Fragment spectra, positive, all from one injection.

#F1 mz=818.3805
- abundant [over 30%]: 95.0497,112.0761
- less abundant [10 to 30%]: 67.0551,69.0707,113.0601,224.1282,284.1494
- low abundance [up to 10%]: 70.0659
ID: Fragments with one fitting formula: 113.0601 C6H9O2+, 112.0761 C6H10NO+, 95.0497 C6H7O+. CE 27.5.

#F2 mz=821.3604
- abundant [over 30%]: 299.1389 [C17H19N2O3+],313.1547 [C18H21N2O3+],325.1549 [C19H21N2O3+],341.1497 [C19H21N2O4+],383.1603 [C21H23N2O5+],385.1760 [C21H25N2O5+],494.2288 [C27H32N3O6+],506.2289 [C28H32N3O6+]
- less abundant [10 to 30%]: 110.0966 [C7H12N+],120.0812 [C8H10N+],138.0915 [C8H12NO+],166.0865 [C9H12NO2+],225.1021 [C14H13N2O+],226.1097 [C14H14N2O+•],239.1179 [C15H15N2O+],251.1181 [C16H15N2O+],263.1178 [C17H15N2O+],265.1333 [C17H17N2O+],311.1391 [C18H19N2O3+],323.1388 [C19H19N2O3+],373.1765 [C20H25N2O5+],446.2079 [C26H28N3O4+],462.2022 [C26H28N3O5+],474.2030 [C27H28N3O5+],495.2323
- low abundance [up to 10%]: 108.0811 [C7H10N+],254.1053,281.1284 [C17H17N2O2+]
ID: Ion C42H53N4O13+, likely [M+H]+ of C42H52N4O13; structure open. Estimated probability 0.82. CE 27.5.

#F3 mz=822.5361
- abundant [over 30%]: 57.0344 [C3H5O+],67.0551 [C5H7+],79.0549 [C6H7+],81.0706 [C6H9+],91.0548 [C7H7+],93.0704 [C7H9+],95.0860 [C7H11+],105.0703 [C8H9+],107.0859 [C8H11+],119.0859 [C9H11+],127.0754 [C7H11O2+],291.1956 [C18H27O3+],335.2581 [C21H35O3+],365.2321 [C21H33O5+],625.4462 [C39H61O6+ (C6H15NO6 lost)]
- less abundant [10 to 30%]: 69.0706 [C5H9+],83.0862 [C6H11+],95.0498 [C6H7O+],109.0650 [C7H9O+],109.1015 [C8H13+],117.0701 [C9H9+],121.1017 [C9H13+],131.0858 [C10H11+],133.1006 [C10H13+],135.0803 [C9H11O+],147.1167 [C11H15+],273.1843,626.4465
ID: Ion C45H76NO12+, likely [M+NH4]+ of C45H72O12; structure open. Estimated probability 0.72. CE 27.5.

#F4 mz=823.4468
- abundant [over 30%]: 69.0343 [C4H5O+],81.0706 [C6H9+],83.0498 [C5H7O+],85.0291 [C4H5O2+],93.0705 [C7H9+],95.0861 [C7H11+],105.0704 [C8H9+],107.0860 [C8H11+],111.0445 [C6H7O2+],119.0858 [C9H11+],131.0857 [C10H11+],133.1014 [C10H13+],145.1013 [C11H13+],159.1170 [C12H15+],171.0654 [C8H11O4+],187.1483 [C14H19+],189.0759 [C8H13O5+],201.1640 [C15H21+],203.1432 [C14H19O+],455.3161 [C29H43O4+],467.3164 [C30H43O4+],485.3267 [C30H45O5+]
- less abundant [10 to 30%]: 95.0498 [C6H7O+],121.1015 [C9H13+],129.0549 [C6H9O3+],157.1013 [C12H13+],173.1327 [C13H17+],587.3578 [C34H51O8+]
ID: Best ion formula, uncertain: C43H67O15+. Estimated probability 0.59. CE 27.5.

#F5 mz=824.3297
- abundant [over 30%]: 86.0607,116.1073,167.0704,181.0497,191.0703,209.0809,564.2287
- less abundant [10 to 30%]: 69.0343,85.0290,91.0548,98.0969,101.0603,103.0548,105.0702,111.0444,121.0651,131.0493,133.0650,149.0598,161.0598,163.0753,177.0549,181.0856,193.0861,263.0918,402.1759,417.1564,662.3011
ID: Fragments with one fitting formula: 121.0651 C8H9O+, 116.1073 C6H14NO+, 111.0444 C6H7O2+, 105.0702 C8H9+, 103.0548 C8H7+, 101.0603 C5H9O2+, 98.0969 C6H12N+, 91.0548 C7H7+, 86.0607 C4H8NO+, 85.0290 C4H5O2+. CE 27.5.

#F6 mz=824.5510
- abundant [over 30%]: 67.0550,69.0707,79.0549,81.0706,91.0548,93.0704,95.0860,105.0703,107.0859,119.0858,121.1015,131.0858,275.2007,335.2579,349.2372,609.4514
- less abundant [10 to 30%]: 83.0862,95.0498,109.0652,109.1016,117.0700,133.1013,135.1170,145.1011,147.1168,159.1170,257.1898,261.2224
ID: Fragments with one fitting formula: 159.1170 C12H15+, 147.1168 C11H15+, 145.1011 C11H13+, 135.1170 C10H15+, 133.1013 C10H13+, 131.0858 C10H11+, 121.1015 C9H13+, 119.0858 C9H11+, 117.0700 C9H9+, 109.1016 C8H13+, 109.0652 C7H9O+, 107.0859 C8H11+, 105.0703 C8H9+, 95.0860 C7H11+, 95.0498 C6H7O+, 93.0704 C7H9+, 91.0548 C7H7+, 83.0862 C6H11+, 81.0706 C6H9+, 79.0549 C6H7+. Possible markers: 91.0548 (benzyl or tropylium). CE 27.5.

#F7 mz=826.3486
- abundant [over 30%]: 167.0703 [C9H11O3+],181.0496 [C9H9O4+],191.0704 [C11H11O3+],209.0809 [C11H13O4+],383.1493 [C22H23O6+]
- less abundant [10 to 30%]: 103.0547 [C8H7+],107.0496 [C7H7O+],131.0493 [C9H7O+],148.0518 [C9H8O2+•],149.0598 [C9H9O2+],163.0756 [C10H11O2+],205.0861 [C12H13O3+],217.0859 [C13H13O3+],249.1124 [C14H17O4+],330.1099 [C18H18O6+•],401.1595 [C22H25O7+],419.1694,427.1757 [C24H27O7+]
- low abundance [up to 10%]: 105.0704 [C8H9+],121.0653 [C8H9O+],145.0646 [C10H9O+],161.0598 [C10H9O2+],173.0596 [C11H9O2+],177.0546 [C10H9O3+],193.0862 [C11H13O3+],247.0972 [C14H15O4+],315.0859,387.1434
ID: Ion C39H56NO18+, likely [M+NH4]+ of C39H52O18; structure open. Estimated probability 0.89. CE 27.5.

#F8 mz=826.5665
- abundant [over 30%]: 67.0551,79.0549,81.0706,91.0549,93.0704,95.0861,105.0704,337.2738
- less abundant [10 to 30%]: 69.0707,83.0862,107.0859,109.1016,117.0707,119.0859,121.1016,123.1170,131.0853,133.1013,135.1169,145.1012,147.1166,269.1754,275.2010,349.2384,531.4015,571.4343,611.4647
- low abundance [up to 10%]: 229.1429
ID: Fragments with one fitting formula: 145.1012 C11H13+, 135.1169 C10H15+, 133.1013 C10H13+, 131.0853 C10H11+, 123.1170 C9H15+, 121.1016 C9H13+, 119.0859 C9H11+, 117.0707 C9H9+, 109.1016 C8H13+, 107.0859 C8H11+, 105.0704 C8H9+, 95.0861 C7H11+, 93.0704 C7H9+, 91.0549 C7H7+, 83.0862 C6H11+, 81.0706 C6H9+, 79.0549 C6H7+. Possible markers: 91.0549 (benzyl or tropylium). CE 27.5.

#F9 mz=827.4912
- abundant [over 30%]: 827.4911 [C45H72NaO12+ (precursor)]
- low abundance [up to 10%]: 61.0293 [C2H5O2+],67.0551 [C5H7+],69.0343 [C4H5O+],69.0709 [C5H9+],73.0292 [C3H5O2+],79.0551 [C6H7+],81.0342 [C5H5O+],81.0705 [C6H9+],83.0862 [C6H11+],85.0291 [C4H5O2+],91.0398 [C3H7O3+],91.0548 [C7H7+],93.0704 [C7H9+],95.0862 [C7H11+],97.0288 [C5H5O2+],101.0241 [C4H5O3+],105.0706 [C8H9+],107.0858 [C8H11+],109.1020 [C8H13+],119.0862 [C9H11+],121.1018 [C9H13+],131.0860 [C10H11+],147.1170 [C11H15+],243.0851 [C9H16NaO6+],331.1913 [C20H27O4+],519.2935 [C27H44NaO8+],549.2640
ID: Ion C45H72NaO12+, likely [M+Na]+ of C45H72O12; structure open. Estimated probability 0.77. CE 27.5.

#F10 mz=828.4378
- abundant [over 30%]: 71.0500 [C4H7O+],85.0291 [C4H5O2+],95.0862 [C7H11+],203.1432 [C14H19O+],423.2896 [C28H39O3+],471.3107 [C29H43O5+],515.3005 [C30H43O7+]
- less abundant [10 to 30%]: 69.0343 [C4H5O+],83.0499 [C5H7O+],97.0289 [C5H5O2+],105.0705 [C8H9+],107.0861 [C8H11+],111.0443 [C6H7O2+],119.0859 [C9H11+],129.0548 [C6H9O3+],137.0961 [C9H13O+],409.3097,453.3005 [C29H41O4+],467.2803 [C29H39O5+],497.2913 [C30H41O6+],516.3052
- low abundance [up to 10%]: 67.0551 [C5H7+],73.0293 [C3H5O2+],93.0706 [C7H9+],109.1016 [C8H13+],115.0394 [C5H7O3+],121.1013 [C9H13+],145.1015 [C11H13+]
ID: Best ion formula, uncertain: C41H66NO16+. Estimated probability 0.87. CE 27.5.

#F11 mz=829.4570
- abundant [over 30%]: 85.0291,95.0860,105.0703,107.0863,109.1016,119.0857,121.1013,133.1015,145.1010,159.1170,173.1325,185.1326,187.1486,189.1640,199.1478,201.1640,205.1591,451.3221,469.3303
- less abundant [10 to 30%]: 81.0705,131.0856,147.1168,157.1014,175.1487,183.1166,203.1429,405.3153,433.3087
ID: Fragments with one fitting formula: 173.1325 C13H17+, 159.1170 C12H15+, 157.1014 C12H13+, 147.1168 C11H15+, 133.1015 C10H13+, 131.0856 C10H11+, 121.1013 C9H13+, 119.0857 C9H11+, 109.1016 C8H13+, 107.0863 C8H11+, 105.0703 C8H9+, 95.0860 C7H11+, 85.0291 C4H5O2+, 81.0705 C6H9+. CE 27.5.

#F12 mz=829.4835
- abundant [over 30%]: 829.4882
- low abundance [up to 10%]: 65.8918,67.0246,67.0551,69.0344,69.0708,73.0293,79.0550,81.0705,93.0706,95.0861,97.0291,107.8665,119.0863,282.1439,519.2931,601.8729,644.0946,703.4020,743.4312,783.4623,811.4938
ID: Fragments with one fitting formula: 119.0863 C9H11+, 97.0291 C5H5O2+, 95.0861 C7H11+, 93.0706 C7H9+, 81.0705 C6H9+. CE 27.5.

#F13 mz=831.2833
- abundant [over 30%]: 205.0473 [C9H10NaO4+],831.2831 [C42H48NaO16+ (precursor)]
- less abundant [10 to 30%]: 218.0552 [C10H11NaO4+•]
- low abundance [up to 10%]: 206.0508,232.0704 [C11H13NaO4+•],415.1360,421.1264,429.1518 [C21H26NaO8+],634.1995
ID: Ion C42H48NaO16+, likely [M+Na]+ of C42H48O16; structure open. Estimated probability 0.84. CE 27.5.
Possible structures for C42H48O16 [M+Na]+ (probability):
- COc1cc(C(O)C(CO)Oc2c(OC)cc(C(O)C(CO)Oc3c(OC)cc(C4Oc5c(OC)cc(C=CC=O)cc5C4CO)cc3OC)cc2OC)ccc1O 0.28
- COc1cc(C(O)C(CO)Oc2c(OC)cc(C3Oc4c(OC)cc(C=CC=O)cc4C3CO)cc2OC)ccc1OC(CO)C(O)c1cc(OC)c(O)c(OC)c1 (in silico) 0.08
- not listed 0.64

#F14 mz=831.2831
- abundant [over 30%]: 205.0472 [C9H10NaO4+],831.2828 [C42H48NaO16+ (precursor)]
- less abundant [10 to 30%]: 218.0549 [C10H11NaO4+•],232.0707 [C11H13NaO4+•]
- low abundance [up to 10%]: 415.1356,421.1277,429.1515,634.2035
ID: Ion C42H48NaO16+, likely [M+Na]+ of C42H48O16; structure open. Estimated probability 0.84. CE 27.5.
Possible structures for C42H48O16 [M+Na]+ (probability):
- COc1cc(C(O)C(CO)Oc2c(OC)cc(C(O)C(CO)Oc3c(OC)cc(C4Oc5c(OC)cc(C=CC=O)cc5C4CO)cc3OC)cc2OC)ccc1O 0.28
- COc1cc(C(O)C(CO)Oc2c(OC)cc(C3Oc4c(OC)cc(C=CC=O)cc4C3CO)cc2OC)ccc1OC(CO)C(O)c1cc(OC)c(O)c(OC)c1 (in silico) 0.08
- not listed 0.64

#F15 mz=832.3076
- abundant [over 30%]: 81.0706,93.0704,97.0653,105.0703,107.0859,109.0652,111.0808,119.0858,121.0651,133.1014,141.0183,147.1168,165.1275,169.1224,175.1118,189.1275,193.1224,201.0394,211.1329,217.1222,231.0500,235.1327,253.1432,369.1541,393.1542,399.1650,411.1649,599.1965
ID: Fragments with one fitting formula: 169.1224 C10H17O2+, 165.1275 C11H17O+, 147.1168 C11H15+, 133.1014 C10H13+, 121.0651 C8H9O+, 119.0858 C9H11+, 111.0808 C7H11O+, 109.0652 C7H9O+, 107.0859 C8H11+, 105.0703 C8H9+, 97.0653 C6H9O+, 93.0704 C7H9+, 81.0706 C6H9+. CE 27.5.

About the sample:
Source given for the study: Platycodon grandiflorus
Mass spectrometer: Q Exactive
Data set: Reference metabolome of Platycodon grandiflorus, several tissues, redundant spectra removed
